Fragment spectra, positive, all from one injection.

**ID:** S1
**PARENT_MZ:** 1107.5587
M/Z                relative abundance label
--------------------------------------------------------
439.355            1.000              C30H47O2+
421.345            0.637              C30H45O+
440.355            0.310
422.350            0.271
457.357            0.254
423.356            0.172
141.023            0.171
159.032            0.165
145.052            0.145
163.065            0.137
$$$$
[M+H]+ of C53H86O24; a weak lead is Soyasaponin A2, CC1(C)CC2C3=CCC4C5(C)CCC(OC6OC(C(=O)O)C(O)C(O)C6OC6OC(CO)C(O)C(O)C6O)C(C)(CO)C5CCC4(C)C3(C)CCC2(C)C(OC2OCC(O)C(OC3OC(CO)C(O)C(O)C3O)C2O)C1O or something close to it. Confidence 0.53. Eluted at 226 s.
Structure candidates for C53H86O24 [M+H]+, most likely first: Soyasaponin A2, CC1(C)CC2C3=CCC4C5(C)CCC(OC6OC(C(=O)O)C(O)C(O)C6OC6OC(CO)C(O)C(O)C6O)C(C)(CO)C5CCC4(C)C3(C)CCC2(C)C(OC2OCC(O)C(OC3OC(CO)C(O)C(O)C3O)C2O)C1O (53%); CC1(C)CC2C3=CCC4C5(C)CCC(OC6OC(C(=O)O)C(O)C(O)C6OC6OC(CO)C(O)C(O)C6O)C(C)(CO)C5CCC4(C)C3(C)CCC2(C)C(OC2OCC(O)C(O)C2OC2OC(CO)C(O)C(O)C2O)C1O (15%); CC1(C)CC2C3=CCC4C5(C)CCC(OC6OC(C(=O)O)C(O)C(O)C6OC6OC(CO)C(O)C(O)C6OC6OC(CO)C(O)C(O)C6O)C(C)(CO)C5CCC4(C)C3(C)CCC2(C)C(OC2OCC(O)C(O)C2O)C1O (10%); something else (22%)

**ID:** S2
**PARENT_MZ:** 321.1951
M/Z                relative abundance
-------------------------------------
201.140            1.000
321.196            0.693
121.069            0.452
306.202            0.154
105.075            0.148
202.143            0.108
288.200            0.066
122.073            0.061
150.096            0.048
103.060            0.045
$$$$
Ion formula probably C21H25N2O+. Eluted at 227 s.

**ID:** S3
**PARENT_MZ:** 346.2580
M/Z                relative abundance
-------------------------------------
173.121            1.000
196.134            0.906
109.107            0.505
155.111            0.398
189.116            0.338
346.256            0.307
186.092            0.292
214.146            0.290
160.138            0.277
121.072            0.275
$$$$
Ion formula probably C18H36NO5+. This spectrum alone may not be enough to confirm it. Some main peaks are unassigned, so the spectrum may be mixed. Eluted at 228 s.

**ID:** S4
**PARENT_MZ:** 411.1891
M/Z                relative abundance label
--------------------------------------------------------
177.057            1.000
147.048            0.396
145.032            0.345
178.061            0.105
235.144            0.090              C13H19N2O2+ (*NCCCCNC(=O)C=Cc1ccc(O)cc1)
265.156            0.065
218.119            0.057              C13H16NO2+ (*CCCCNC(=O)C=Cc1ccc(O)cc1)
149.062            0.047
146.035            0.044
117.039            0.044
$$$$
Likely COc1cc(C=CC(=O)NCCCCNC(=O)C=Cc2ccc(O)cc2)ccc1O (C23H26N2O5, [M+H]+). Likely class: Cinnamic acids and derivatives. Confidence 0.71. Eluted at 230 s.
Structure candidates for C23H26N2O5 [M+H]+, most likely first: COc1cc(C=CC(=O)NCCCCNC(=O)C=Cc2ccc(O)cc2)ccc1O (71%); Coumaroyl feruloylputrescine, COc1cc(C=CC(=O)N(CCCCN)C(=O)C=Cc2ccc(O)cc2)ccc1O (4%); something else (25%)

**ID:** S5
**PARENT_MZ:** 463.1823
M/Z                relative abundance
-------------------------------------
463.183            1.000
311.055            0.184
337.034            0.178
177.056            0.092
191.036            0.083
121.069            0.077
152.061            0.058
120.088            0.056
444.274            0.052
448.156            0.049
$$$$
Likely Diferuloyl putrescine, COc1cc(C=CC(=O)NCCCCNC(=O)C=Cc2ccc(O)c(OC)c2)ccc1O (C24H28N2O6, [M+Na]+). Likely class: Cinnamic acids and derivatives. Another ion of the same compound would help confirm this. Confidence 0.75. Eluted at 234 s.

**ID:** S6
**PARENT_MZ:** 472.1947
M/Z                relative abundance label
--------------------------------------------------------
299.054            1.000              C16H11O6+
355.118            0.182              C20H19O6+
300.060            0.147
356.119            0.049
$$$$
Ion formula probably C25H30NO8+. Confidence 0.62. Eluted at 237 s.

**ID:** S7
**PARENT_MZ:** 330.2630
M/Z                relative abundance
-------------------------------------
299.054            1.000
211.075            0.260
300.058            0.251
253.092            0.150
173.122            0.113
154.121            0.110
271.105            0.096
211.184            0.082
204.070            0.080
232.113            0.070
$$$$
Ion formula probably C18H36NO4+. Some main peaks are unassigned, so the spectrum may be mixed. Eluted at 237 s.

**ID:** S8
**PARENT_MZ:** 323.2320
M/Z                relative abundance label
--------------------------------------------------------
323.232            1.000              C18H31N2O3+ precursor
306.206            0.449              C18H28NO3+
305.221            0.388              C18H29N2O2+
307.215            0.093
278.210            0.059              C17H28NO2+
194.147            0.048
194.123            0.045
138.060            0.043
137.075            0.038
195.128            0.033
$$$$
Ion formula probably C18H31N2O3+. Confidence 0.84. Eluted at 239 s.

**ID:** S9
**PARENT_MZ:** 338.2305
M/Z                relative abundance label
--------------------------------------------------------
338.232            1.000              C19H32NO4+ precursor
306.206            0.862              C18H28NO3+
320.223            0.301              C19H30NO3+
288.195            0.292              C18H26NO2+
307.208            0.218
321.223            0.087
204.141            0.085
178.128            0.084
289.199            0.072
179.131            0.063
$$$$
Ion formula probably C19H32NO4+. This scan alone may not settle the call. Confidence 0.78. Eluted at 242 s.

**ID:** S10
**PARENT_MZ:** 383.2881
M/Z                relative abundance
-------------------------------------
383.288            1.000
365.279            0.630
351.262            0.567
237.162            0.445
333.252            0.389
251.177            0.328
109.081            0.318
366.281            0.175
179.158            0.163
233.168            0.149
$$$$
Losses from the precursor: H2O to 365.279, CH4O to 351.262. Formula candidates: C21H39N2O4+ (score 0.88, explains 58%). If right, neutral C21H38N2O4, [M+H]+. If C21H39N2O4+: assigned ions: 365.279 C21H37N2O3+, 351.262 C20H35N2O3+, 333.252 C20H33N2O2+, 237.162 C18H21+. Eluted at 248 s.

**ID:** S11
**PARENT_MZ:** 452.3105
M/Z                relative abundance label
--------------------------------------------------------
452.309            1.000              C24H42N3O5+ precursor
406.306            0.566              C23H40N3O3+
110.076            0.552
156.081            0.518              C11H10N+
251.126            0.392              C14H19O4+
177.059            0.279
299.064            0.242
247.090            0.199
145.035            0.176
251.159            0.158              C10H23N2O5+
$$$$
Ion formula probably C24H42N3O5+. Confidence 0.58. Eluted at 250 s.
Structure candidates for C24H41N3O5 [M+H]+, most likely first: O=C(O)CCCCCCCCCCCCCCCCC(=O)NC(Cc1cnc[nH]1)C(=O)O (in silico) (15%); something else (85%)

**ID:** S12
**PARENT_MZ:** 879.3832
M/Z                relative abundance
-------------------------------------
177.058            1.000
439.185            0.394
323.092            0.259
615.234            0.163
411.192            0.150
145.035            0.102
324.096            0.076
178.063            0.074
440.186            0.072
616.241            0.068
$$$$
Likely formula C48H54N4O12 ([M+H]+, ion C48H55N4O12+). Confidence 0.71. Eluted at 252 s.

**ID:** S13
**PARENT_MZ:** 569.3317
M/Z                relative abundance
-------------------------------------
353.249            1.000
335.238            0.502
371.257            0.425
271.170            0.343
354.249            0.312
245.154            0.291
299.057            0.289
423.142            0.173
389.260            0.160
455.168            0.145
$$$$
Likely formula C30H48O10 ([M+H]+, ion C30H49O10+). Eluted at 255 s.

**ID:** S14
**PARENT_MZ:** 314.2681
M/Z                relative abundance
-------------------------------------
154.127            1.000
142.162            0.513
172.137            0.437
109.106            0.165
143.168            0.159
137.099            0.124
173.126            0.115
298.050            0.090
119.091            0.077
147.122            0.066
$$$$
Ion formula probably C18H36NO3+. Some main peaks are unassigned, so the spectrum may be mixed. Eluted at 268 s.

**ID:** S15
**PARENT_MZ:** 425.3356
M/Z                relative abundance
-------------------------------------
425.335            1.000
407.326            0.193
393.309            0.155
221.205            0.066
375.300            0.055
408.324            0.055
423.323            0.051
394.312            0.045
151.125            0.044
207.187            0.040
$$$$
Losses from the precursor: H2O to 407.326, CH4O to 393.309. Eluted at 269 s.

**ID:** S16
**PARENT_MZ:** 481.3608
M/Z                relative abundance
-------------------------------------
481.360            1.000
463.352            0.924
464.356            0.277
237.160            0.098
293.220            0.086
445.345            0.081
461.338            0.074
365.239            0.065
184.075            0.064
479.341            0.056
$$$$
Losses from the precursor: H2O to 463.352. Formula candidates: C27H49N2O5+ (score 0.75, explains 66%). If right, neutral C27H48N2O5, [M+H]+. If C27H49N2O5+: fragment formulas: 463.352 C27H47N2O4+, 445.345 C27H45N2O3+, 365.239 C20H33N2O4+, 237.160 C13H21N2O2+, 184.075 C12H10NO+. Eluted at 270 s.

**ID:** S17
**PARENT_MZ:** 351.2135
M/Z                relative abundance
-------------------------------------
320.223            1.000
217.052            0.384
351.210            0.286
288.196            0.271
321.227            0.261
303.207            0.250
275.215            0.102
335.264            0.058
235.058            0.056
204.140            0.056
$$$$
Ion formula probably C20H31O5+. Another ion of the same compound would help confirm this. Some main peaks are unassigned, so the spectrum may be mixed. Eluted at 271 s.

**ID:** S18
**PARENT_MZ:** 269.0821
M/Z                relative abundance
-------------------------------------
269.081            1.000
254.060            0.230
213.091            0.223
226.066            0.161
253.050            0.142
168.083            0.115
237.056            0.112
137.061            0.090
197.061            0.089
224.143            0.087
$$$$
Likely formula C16H12O4 ([M+H]+, ion C16H13O4+). Eluted at 273 s.

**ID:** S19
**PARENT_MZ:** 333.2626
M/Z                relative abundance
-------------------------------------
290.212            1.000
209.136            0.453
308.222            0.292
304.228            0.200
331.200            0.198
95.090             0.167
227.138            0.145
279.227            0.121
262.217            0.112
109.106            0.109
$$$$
Unknown. Eluted at 278 s.

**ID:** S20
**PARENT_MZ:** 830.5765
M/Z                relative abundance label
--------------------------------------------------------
427.242            1.000              C33H31+
407.277            0.925
389.268            0.859              C24H37O4+
353.248            0.750              C24H33O2+
387.251            0.644              C24H35O4+
429.259            0.629
369.241            0.589              C24H33O3+
405.262            0.570              C24H37O5+
371.256            0.531              C24H35O3+
464.282            0.431              C22H42NO9+
$$$$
Ion formula probably C48H80NO10+. Another ion of the same compound would help confirm this. Confidence 0.86. Eluted at 282 s.

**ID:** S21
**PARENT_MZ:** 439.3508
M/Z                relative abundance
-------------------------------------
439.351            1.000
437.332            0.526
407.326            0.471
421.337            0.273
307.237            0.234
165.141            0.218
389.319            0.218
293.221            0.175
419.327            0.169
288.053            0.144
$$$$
Losses from the precursor: H2O to 421.337, CH4O to 407.326. Formula candidates: C25H47N2O4+ (score 0.86, explains 67%). If right, neutral C25H46N2O4, [M+H]+. If C25H47N2O4+: main product ions: 421.337 C25H45N2O3+, 407.326 C24H43N2O3+, 389.319 C24H41N2O2+, 307.237 C18H31N2O2+, 293.221 C17H29N2O2+. Eluted at 286 s.

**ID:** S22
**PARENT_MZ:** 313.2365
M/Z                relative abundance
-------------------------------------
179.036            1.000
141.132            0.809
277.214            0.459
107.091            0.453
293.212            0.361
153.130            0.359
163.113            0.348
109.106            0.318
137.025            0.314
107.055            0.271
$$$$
Ion formula probably C18H33O4+. Eluted at 287 s.

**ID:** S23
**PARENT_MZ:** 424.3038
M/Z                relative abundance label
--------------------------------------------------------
371.256            1.000              C24H35O3+
353.245            0.363              C24H33O2+
372.260            0.252
335.235            0.141              C24H31O+
354.252            0.107
355.260            0.066
405.346            0.063
229.158            0.063              C16H21O+
245.153            0.050
259.170            0.047
$$$$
Likely 3-Dehydrocholic acid, CC(CCC(=O)O)C1CCC2C3C(O)CC4CC(=O)CCC4(C)C3CC(O)C12C or a close isomer (C24H38O5, [M+NH4]+). Likely class: Steroids and steroid derivatives. Confidence 0.86. Eluted at 295 s.
Structure candidates for C24H38O5 [M+NH4]+, most likely first: 3-Dehydrocholic acid, CC(CCC(=O)O)C1CCC2C3C(O)CC4CC(=O)CCC4(C)C3CC(O)C12C (38%); something else (62%)

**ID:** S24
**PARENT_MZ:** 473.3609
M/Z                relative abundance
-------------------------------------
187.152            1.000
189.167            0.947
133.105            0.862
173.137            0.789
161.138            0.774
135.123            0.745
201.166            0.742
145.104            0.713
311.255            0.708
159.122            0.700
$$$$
Composition C30H49O4+; not identified further. Some main peaks are unassigned, so the spectrum may be mixed. Eluted at 301 s.

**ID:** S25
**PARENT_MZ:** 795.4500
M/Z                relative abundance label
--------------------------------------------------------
439.354            1.000              C30H47O2+
421.345            0.670              C30H45O+
141.022            0.561
440.356            0.321
245.190            0.318              C17H25O+
219.176            0.260              C15H23O+
422.349            0.206
163.064            0.173
391.281            0.163              C24H39O4+
215.180            0.151              C16H23+
$$$$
Likely CC1(C)CC(=O)C2(C)CCC3(C)C(=CCC4C5(C)CCC(OC6OC(C(=O)O)C(O)C(O)C6OC6OC(CO)C(O)C(O)C6O)C(C)(CO)C5CCC43C)C2C1 or a close isomer (C42H66O14, [M+H]+). Confidence 0.86. Eluted at 310 s.

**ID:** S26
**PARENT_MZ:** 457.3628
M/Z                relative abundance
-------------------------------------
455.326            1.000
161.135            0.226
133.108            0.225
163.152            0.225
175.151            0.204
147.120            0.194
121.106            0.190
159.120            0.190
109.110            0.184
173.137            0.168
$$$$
Ion formula probably C30H49O3+. This scan alone may not settle the call. Some main peaks are unassigned, so the spectrum may be mixed. Eluted at 312 s.

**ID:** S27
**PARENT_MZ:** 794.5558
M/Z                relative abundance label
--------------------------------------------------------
371.255            1.000              C24H35O3+
389.267            0.595              C24H37O4+
372.260            0.262
411.248            0.169
325.251            0.167              C23H33O+
406.295            0.152              C24H40NO4+
390.269            0.150
406.341            0.091
353.247            0.089              C24H33O2+
373.268            0.054
$$$$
Likely formula C24H36O4 ([2M+NH4]+, ion C48H76NO8+). Another ion of the same compound would help confirm this. Confidence 0.73. Eluted at 325 s.

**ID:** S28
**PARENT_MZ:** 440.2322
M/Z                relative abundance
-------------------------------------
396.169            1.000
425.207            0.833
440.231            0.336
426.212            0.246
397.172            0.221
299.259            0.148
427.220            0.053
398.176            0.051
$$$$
Formula candidates: C19H38NO8S+ (score 0.13, explains 75%). Eluted at 332 s.

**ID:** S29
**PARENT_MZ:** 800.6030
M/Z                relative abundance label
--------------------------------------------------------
355.262            1.000              C24H35O2+
413.265            0.938              C26H37O4+
373.272            0.784              C24H37O3+
408.309            0.589              C24H42NO4+
356.267            0.286
374.277            0.236
357.276            0.218              C24H37O2+
337.252            0.208              C24H33O+
409.313            0.182
414.269            0.146
$$$$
Ion formula probably C48H82NO8+. Confidence 0.62. Eluted at 340 s.

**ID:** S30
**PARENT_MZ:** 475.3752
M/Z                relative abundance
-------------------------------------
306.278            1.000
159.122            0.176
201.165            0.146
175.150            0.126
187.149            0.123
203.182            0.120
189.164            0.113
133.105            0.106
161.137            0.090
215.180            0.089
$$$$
Ion formula probably C30H51O4+. Eluted at 348 s.

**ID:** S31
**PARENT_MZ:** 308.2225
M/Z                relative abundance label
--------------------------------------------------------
192.140            1.000              C12H18NO+
164.110            0.794
193.126            0.189
178.126            0.159
290.211            0.144              C18H28NO2+
262.218            0.141              C17H28NO+
306.294            0.093
165.112            0.086
179.139            0.076
107.091            0.066
$$$$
Ion formula probably C18H30NO3+. Confidence 0.55. Eluted at 353 s.

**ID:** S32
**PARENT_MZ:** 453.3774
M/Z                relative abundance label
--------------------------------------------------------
282.279            1.000              C18H36NO+
172.111            0.208              C12H14N+
283.281            0.177
453.376            0.165              C25H49N4O3+ precursor
399.323            0.098
383.328            0.072              C22H43N2O3+
313.272            0.064              C19H37O3+
130.090            0.057
394.329            0.055              C24H44NO3+
436.350            0.041              C25H46N3O3+
$$$$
Likely formula C25H48N4O3 ([M+H]+, ion C25H49N4O3+). Likely class: Carboxylic acids and derivatives. This scan alone may not settle the call. Confidence 0.89. Eluted at 356 s.

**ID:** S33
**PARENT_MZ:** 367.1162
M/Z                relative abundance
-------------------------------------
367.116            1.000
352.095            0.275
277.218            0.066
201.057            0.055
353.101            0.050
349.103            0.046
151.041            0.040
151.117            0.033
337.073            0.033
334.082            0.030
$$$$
Formula candidates: C13H23N2O8S+ (score 0.16, explains 58%). Eluted at 356 s.

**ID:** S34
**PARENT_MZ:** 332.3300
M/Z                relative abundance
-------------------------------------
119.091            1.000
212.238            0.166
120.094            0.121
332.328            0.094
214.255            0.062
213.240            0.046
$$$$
Ion formula probably C23H42N+. This scan alone may not settle the call. Some main peaks are unassigned, so the spectrum may be mixed. Eluted at 358 s.

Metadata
Source given for the study: animalia
MS platform: maXis
Preparation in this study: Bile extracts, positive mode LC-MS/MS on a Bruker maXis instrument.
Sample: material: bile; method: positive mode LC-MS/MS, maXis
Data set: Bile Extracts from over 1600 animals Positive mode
